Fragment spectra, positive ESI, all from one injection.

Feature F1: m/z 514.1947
81.0337 3
85.0285 1
109.0286 2
137.0598 25 C8H9O2+
138.0630 2
140.0468 2
155.0704 4 C8H11O3+
171.0655 1
181.0496 100 C9H9O4+
182.0530 10
199.0601 8 C9H11O5+
325.0916 6 C15H17O8+
326.0947 1
343.1028 4 C15H19O9+
Interpretation: Tentatively COc1cc(CO)ccc1OC1OC(COC(=O)c2cc(OC)c(O)c(OC)c2)C(O)C(O)C1O or a related isomer (C23H28O12, [M+NH4]+). Class: Tannins. Estimated probability 0.58. Observed at 2.1 min.
Candidates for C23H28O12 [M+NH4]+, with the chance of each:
COc1cc(CO)ccc1OC1OC(COC(=O)c2cc(OC)c(O)c(OC)c2)C(O)C(O)C1O: 58%
none of these: 42%

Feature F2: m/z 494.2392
71.0495 5 C4H7O+
85.0285 9 C4H5O2+
107.0492 29 C7H7O+
121.0650 4
123.0441 12 C7H7O2+
131.0491 15 C9H7O+
133.0648 49 C9H9O+
134.0681 5
137.0598 10 C8H9O2+
149.0598 15 C9H9O2+
151.0755 4 C9H11O2+
159.0806 8 C11H11O+
163.0755 15 C10H11O2+
167.0703 11 C9H11O3+
177.0910 18 C11H13O2+
181.0496 11 C9H9O4+
189.0906 4 C12H13O2+
199.0752 9 C13H11O2+
211.0755 16 C14H11O2+
225.0913 12 C15H13O2+
237.0912 16 C16H13O2+
253.1224 6 C17H17O2+
267.1566 30
279.1376 100
280.1410 22
297.1479 59 C19H21O3+
298.1513 12
447.3485 5
Interpretation: Likely formula C25H32O9 ([M+NH4]+, ion C25H36NO9+). Estimated probability 0.95. Observed at 2.2 min.

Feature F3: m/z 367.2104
71.0495 1 C4H7O+
81.0700 2 C6H9+
85.0650 1 C5H9O+
93.0699 2 C7H9+
95.0491 2 C6H7O+
95.0855 2 C7H11+
97.0648 2 C6H9O+
99.0441 5 C5H7O2+
99.0807 1 C6H11O+
107.0854 2 C8H11+
109.0648 3 C7H9O+
121.0648 1 C8H9O+
121.1012 2
123.0805 2
125.0598 1 C7H9O2+
125.0963 2
133.1011 2 C10H13+
135.0806 2 C9H11O+
137.0595 2 C8H9O2+
149.0960 2 C10H13O+
165.0914 2 C10H13O2+
183.1013 2 C10H15O3+
251.0884 2 C11H16NaO5+
309.1671 1 C15H26NaO5+
331.1878 1
349.1616 3
349.2000 5 C18H30NaO5+
367.2097 100 precursor
Interpretation: Likely formula C18H32O6 ([M+Na]+, ion C18H32NaO6+). Estimated probability 0.77. Observed at 2.2 min.

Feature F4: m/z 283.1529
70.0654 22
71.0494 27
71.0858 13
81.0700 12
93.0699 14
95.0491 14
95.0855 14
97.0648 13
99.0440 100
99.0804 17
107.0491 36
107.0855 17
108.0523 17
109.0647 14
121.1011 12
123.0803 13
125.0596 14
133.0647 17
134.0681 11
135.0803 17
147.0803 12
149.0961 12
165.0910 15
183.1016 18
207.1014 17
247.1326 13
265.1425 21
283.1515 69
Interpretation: Losses from the precursor: H2O to 265.1425, 2 H2O to 247.1326. By mass alone: 107.0855 C8H11+, 95.0855 C7H11+, 93.0699 C7H9+, 81.0700 C6H9+, 71.0858 C5H11+, 70.0654 C4H8N+. Observed at 2.3 min.

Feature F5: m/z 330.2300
81.0700 13 C6H9+
95.0491 14 C6H7O+
95.0855 14 C7H11+
97.0648 13 C6H9O+
99.0440 14 C5H7O2+
107.0491 12 C7H7O+
109.0648 17 C7H9O+
123.0804 15
125.0596 14 C7H9O2+
137.0597 27 C8H9O2+
151.0754 32 C9H11O2+
163.0754 15 C10H11O2+
167.1066 18 C10H15O2+
167.1429 14 C11H19O+
209.1171 57
225.0550 17
241.0858 68
242.0893 15
243.0653 13
249.1483 21 C15H21O3+
267.1009 24
267.1587 100 C15H23O4+
268.1621 16
285.1111 19
293.1163 18
311.1252 18
315.0851 14
330.2271 21 precursor
Interpretation: Tentative composition C17H32NO5+. This scan alone may not settle the call. Estimated probability 0.83. Observed at 2.3 min.
Candidates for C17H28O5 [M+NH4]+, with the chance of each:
Arteether, CCOC1OC2OC3(C)CCC4C(C)CCC(C1C)C24OO3: 20%
7-O-methylkoninginin D, CCCCCCC(O)C1CC(OC)C2=C(O1)C(O)CCC2=O: 3%
none of these: 77%

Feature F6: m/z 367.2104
59.0496 1 C3H7O+
81.0701 1 C6H9+
85.0650 1 C5H9O+
93.0700 1 C7H9+
95.0492 2 C6H7O+
95.0855 1 C7H11+
99.0441 4 C5H7O2+
99.0803 1 C6H11O+
107.0854 1 C8H11+
109.0648 2 C7H9O+
119.0856 1 C9H11+
121.1012 1
123.0803 2
125.0961 2
127.0754 1 C7H11O2+
135.0805 1 C9H11O+
149.0963 1 C10H13O+
153.0910 1 C9H13O2+
163.1119 1 C11H15O+
165.0910 2 C10H13O2+
181.0499 1 C9H9O4+
183.1017 1 C10H15O3+
195.1002 1 C9H16NaO3+
249.1472 1
331.1897 2
349.1992 11 C18H30NaO5+
350.2024 3
367.2097 100 precursor
Interpretation: Tentative composition C18H32NaO6+. Estimated probability 0.77. Observed at 2.4 min.

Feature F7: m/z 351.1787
71.0493 2 C4H7O+
81.0701 2 C6H9+
85.0649 2 C5H9O+
93.0700 3 C7H9+
95.0492 2 C6H7O+
95.0856 3 C7H11+
97.0649 2 C6H9O+
99.0441 6 C5H7O2+
99.0805 2 C6H11O+
107.0855 3 C8H11+
109.0649 4 C7H9O+
121.0648 2 C8H9O+
121.1012 2
123.0805 4
125.0963 3
127.0755 2 C7H11O2+
135.0805 3 C9H11O+
137.0961 2 C9H13O+
145.1013 2 C11H13+
149.0962 2 C10H13O+
165.0911 2 C10H13O2+
167.0691 2
183.1020 2 C10H15O3+
293.1721 2 C15H26NaO4+
315.1942 2
333.1670 6 C17H26NaO5+
333.2047 7
351.1773 100 precursor
Interpretation: Likely formula C17H28O6 ([M+Na]+, ion C17H28NaO6+). This scan alone may not settle the call. Estimated probability 0.83. Observed at 2.4 min.

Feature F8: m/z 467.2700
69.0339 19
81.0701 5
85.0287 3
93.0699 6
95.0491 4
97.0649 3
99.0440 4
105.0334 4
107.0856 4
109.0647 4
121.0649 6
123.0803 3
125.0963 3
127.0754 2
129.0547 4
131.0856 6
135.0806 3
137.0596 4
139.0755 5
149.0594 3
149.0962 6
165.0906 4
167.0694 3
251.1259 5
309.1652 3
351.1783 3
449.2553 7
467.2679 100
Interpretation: By mass alone: 131.0856 C10H11+, 107.0856 C8H11+, 93.0699 C7H9+, 85.0287 C4H5O2+, 81.0701 C6H9+. Observed at 2.5 min.

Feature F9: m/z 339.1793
71.0495 16 C4H7O+
81.0701 14 C6H9+
85.0649 13 C5H9O+
93.0699 16 C7H9+
95.0492 18 C6H7O+
95.0855 19 C7H11+
97.0648 14 C6H9O+
99.0441 30 C5H7O2+
107.0855 23 C8H11+
109.0648 24 C7H9O+
111.0804 20 C7H11O+
119.0855 14 C9H11+
123.0804 22
125.0961 28
127.0753 15 C7H11O2+
133.1012 14 C10H13+
135.0805 20 C9H11O+
137.0961 13 C9H13O+
139.0755 13 C8H11O2+
149.0961 22 C10H13O+
151.0754 15 C9H11O2+
153.0910 23 C9H13O2+
165.0911 15 C10H13O2+
167.1069 16 C10H15O2+
285.1480 15 C18H21O3+
303.1584 28 C18H23O4+
321.1689 28 C18H25O5+
339.1779 100 precursor
Interpretation: Ion formula C18H27O6+; adduct and structure open. This scan alone may not settle the call. Estimated probability 0.97. Observed at 2.5 min.

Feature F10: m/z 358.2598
71.0495 24 C4H7O+
81.0701 30 C6H9+
93.0699 26 C7H9+
95.0492 22 C6H7O+
95.0856 32 C7H11+
97.0648 26 C6H9O+
99.0441 81 C5H7O2+
102.0914 100 C5H12NO+
107.0855 31 C8H11+
109.0648 30 C7H9O+
111.0804 33 C7H11O+
123.0805 28
125.0597 25 C7H9O2+
125.0961 40
135.0805 28 C9H11O+
137.0598 27 C8H9O2+
139.0753 22 C8H11O2+
141.0911 23 C8H13O2+
153.0910 42 C9H13O2+
155.1067 22 C9H15O2+
157.0862 36 C8H13O3+
167.1067 22 C10H15O2+
167.1431 38 C11H19O+
183.1018 24 C10H15O3+
213.1118 28 C11H17O4+
305.1742 28
323.1852 23
358.2592 40 precursor
Interpretation: Tentative composition C19H36NO5+. This scan alone may not settle the call. Estimated probability 0.65. Observed at 2.5 min.

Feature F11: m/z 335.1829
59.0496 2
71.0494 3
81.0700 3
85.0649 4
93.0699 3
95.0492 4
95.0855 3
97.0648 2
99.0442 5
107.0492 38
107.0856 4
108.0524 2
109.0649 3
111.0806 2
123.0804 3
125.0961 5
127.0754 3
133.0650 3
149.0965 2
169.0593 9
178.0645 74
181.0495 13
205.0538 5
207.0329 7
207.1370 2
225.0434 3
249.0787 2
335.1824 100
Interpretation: Ion formula C17H28NaO5+; adduct and structure open. This scan alone may not settle the call. Observed at 2.5 min.

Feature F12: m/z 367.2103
81.0700 3 C6H9+
93.0699 3 C7H9+
95.0492 3 C6H7O+
95.0856 3 C7H11+
97.0648 3 C6H9O+
99.0441 10 C5H7O2+
107.0856 4 C8H11+
109.0648 5 C7H9O+
111.0804 3 C7H11O+
119.0857 2 C9H11+
123.0803 4
125.0962 4
127.0755 3 C7H11O2+
133.1013 3 C10H13+
135.0804 4 C9H11O+
137.0960 3 C9H13O+
139.0754 3 C8H11O2+
145.1010 3 C11H13+
149.0598 3 C9H9O2+
149.0962 4 C10H13O+
153.0911 3 C9H13O2+
165.0910 5 C10H13O2+
183.1017 5 C10H15O3+
251.1254 3
331.1897 4 C20H27O4+
349.1996 13 C20H29O5+
350.2031 3
367.2096 100 precursor
Interpretation: Ion formula C20H31O6+; adduct and structure open. This scan alone may not settle the call. Estimated probability 0.97. Observed at 2.6 min.

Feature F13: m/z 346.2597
59.0496 9 C3H7O+
60.0449 100
71.0494 7 C4H7O+
81.0701 9 C6H9+
93.0699 10 C7H9+
95.0855 9 C7H11+
99.0440 9 C5H7O2+
99.0804 9 C6H11O+
107.0855 14 C8H11+
109.1012 9 C8H13+
123.0804 11
125.0597 6 C7H9O2+
125.0961 19
127.1117 8 C8H15O+
137.0961 6 C9H13O+
141.0910 6 C8H13O2+
142.1227 6
155.1067 13 C9H15O2+
160.1331 13 C8H18NO2+
173.1174 7 C9H17O3+
211.1327 12
225.1122 17
275.2004 9 C18H27O2+
293.1747 12
293.2108 9 C18H29O3+
311.1850 18
311.2213 7 C18H31O4+
346.2591 20 precursor
Interpretation: Tentative composition C18H36NO5+. This scan alone may not settle the call. Estimated probability 0.72. Observed at 2.6 min.

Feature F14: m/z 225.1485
71.0494 29 C4H7O+
81.0701 30 C6H9+
93.0699 34 C7H9+
95.0492 30 C6H7O+
95.0856 32 C7H11+
99.0441 54 C5H7O2+
105.0698 24 C8H9+
107.0855 34 C8H11+
109.0648 36 C7H9O+
111.0805 33 C7H11O+
119.0855 34 C9H11+
121.0648 20 C8H9O+
121.1012 34
123.0805 39
133.1012 22 C10H13+
137.0962 34 C9H13O+
139.0753 22 C8H11O2+
147.1168 32 C11H15+
149.0962 43 C10H13O+
161.1326 24 C12H17+
165.1275 27 C11H17O+
167.0705 30 C9H11O3+
179.1069 19 C11H15O2+
180.1381 53
189.1273 28 C13H17O+
207.1027 21
207.1381 100 C13H19O2+
225.1483 45 precursor
Interpretation: Likely formula C13H20O3 ([M+H]+, ion C13H21O3+). Estimated probability 0.88. Observed at 2.6 min.

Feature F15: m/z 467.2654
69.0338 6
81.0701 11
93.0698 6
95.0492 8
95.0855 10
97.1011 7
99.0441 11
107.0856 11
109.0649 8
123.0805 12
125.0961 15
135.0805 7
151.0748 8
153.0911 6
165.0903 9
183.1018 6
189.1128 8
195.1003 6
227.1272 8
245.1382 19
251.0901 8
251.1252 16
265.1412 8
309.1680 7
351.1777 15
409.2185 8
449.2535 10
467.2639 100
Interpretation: Losses from the precursor: H2O to 449.2535. By mass alone: 107.0856 C8H11+, 97.1011 C7H13+, 95.0855 C7H11+, 93.0698 C7H9+, 81.0701 C6H9+. Observed at 2.6 min.

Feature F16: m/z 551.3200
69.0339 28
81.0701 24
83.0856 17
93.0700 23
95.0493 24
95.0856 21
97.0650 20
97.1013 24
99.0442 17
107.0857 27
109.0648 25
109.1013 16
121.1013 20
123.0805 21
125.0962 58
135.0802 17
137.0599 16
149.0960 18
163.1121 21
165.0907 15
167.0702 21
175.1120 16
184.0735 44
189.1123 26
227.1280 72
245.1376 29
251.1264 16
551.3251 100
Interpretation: By mass alone: 109.1013 C8H13+, 107.0857 C8H11+, 97.1013 C7H13+, 95.0856 C7H11+, 93.0700 C7H9+, 83.0856 C6H11+, 81.0701 C6H9+. Observed at 2.9 min.

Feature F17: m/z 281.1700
59.0496 43 C3H7O+
71.0495 39 C4H7O+
81.0701 46 C6H9+
93.0700 44 C7H9+
95.0856 46 C7H11+
99.0440 32 C5H7O2+
107.0856 39 C8H11+
109.0649 40 C7H9O+
109.1013 37 C8H13+
111.0804 32 C7H11O+
119.0855 35 C9H11+
121.1013 39
123.0803 41
125.0962 36
127.1118 70 C8H15O+
133.1010 36 C10H13+
135.0805 44 C9H11O+
137.0961 47 C9H13O+
147.0440 45
147.1167 33 C11H15+
153.0910 30 C9H13O2+
155.1067 39 C9H15O2+
177.0909 39
195.1015 32
221.1532 32 C14H21O2+
245.1538 53
263.1640 78
281.1728 100 precursor
Interpretation: Tentative composition C14H26NaO4+. This scan alone may not settle the call. Estimated probability 0.60. Observed at 2.9 min.

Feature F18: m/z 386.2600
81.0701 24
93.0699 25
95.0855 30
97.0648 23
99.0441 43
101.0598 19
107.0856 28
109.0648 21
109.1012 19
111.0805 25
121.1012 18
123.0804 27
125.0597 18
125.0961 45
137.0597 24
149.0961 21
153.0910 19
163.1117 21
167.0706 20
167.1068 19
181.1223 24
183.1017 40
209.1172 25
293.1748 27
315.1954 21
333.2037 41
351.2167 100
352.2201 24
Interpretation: By mass alone: 109.1012 C8H13+, 107.0856 C8H11+, 95.0855 C7H11+, 93.0699 C7H9+, 81.0701 C6H9+. Observed at 2.9 min.

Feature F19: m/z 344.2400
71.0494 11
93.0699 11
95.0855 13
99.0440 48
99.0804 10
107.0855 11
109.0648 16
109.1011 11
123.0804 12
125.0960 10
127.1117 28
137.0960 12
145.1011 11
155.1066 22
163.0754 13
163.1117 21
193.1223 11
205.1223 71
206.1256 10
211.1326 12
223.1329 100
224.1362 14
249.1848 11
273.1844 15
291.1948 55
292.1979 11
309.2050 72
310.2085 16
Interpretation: By mass alone: 145.1011 C11H13+, 109.1011 C8H13+, 107.0855 C8H11+, 95.0855 C7H11+, 93.0699 C7H9+. Observed at 2.9 min.

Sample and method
Source: Homo sapiens
Instrument: Q Exactive
This injection: extract: ethanol-water (9:1); method: C18 reverse phase, positive ESI, Q Exactive; material: arm skin swab; time: day 4
Keywords: SEED, untargeted metabolomics, fecal
Accession: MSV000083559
